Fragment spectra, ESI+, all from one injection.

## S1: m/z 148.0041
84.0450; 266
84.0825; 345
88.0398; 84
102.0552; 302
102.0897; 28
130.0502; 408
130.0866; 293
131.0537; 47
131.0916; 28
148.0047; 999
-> Ion formula probably C2H7NNaO3S+. Retention time: 0.3 min.

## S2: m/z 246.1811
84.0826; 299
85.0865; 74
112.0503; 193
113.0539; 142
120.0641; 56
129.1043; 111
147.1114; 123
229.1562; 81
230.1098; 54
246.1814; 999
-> Likely formula C11H23N3O3 ([M+H]+, ion C11H24N3O3+). Retention time: 0.3 min.

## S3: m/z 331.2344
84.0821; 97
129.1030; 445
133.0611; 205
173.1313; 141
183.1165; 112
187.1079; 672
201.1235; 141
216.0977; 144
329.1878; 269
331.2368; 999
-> By mass alone: 129.1030 C6H13N2O+. Retention time: 0.8 min.

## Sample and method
Species: Mus musculus
Acquired on: maXis
This injection: strain: C57Bl/6; health: NASH, obesity, HCC; genotype: wild type; antibiotics: none; method: reverse phase C18, ESI positive, maXis Impact HD; time: 11 months; treatment: high-fat diet; extract: ethanol-water (9:1); material: feces
Data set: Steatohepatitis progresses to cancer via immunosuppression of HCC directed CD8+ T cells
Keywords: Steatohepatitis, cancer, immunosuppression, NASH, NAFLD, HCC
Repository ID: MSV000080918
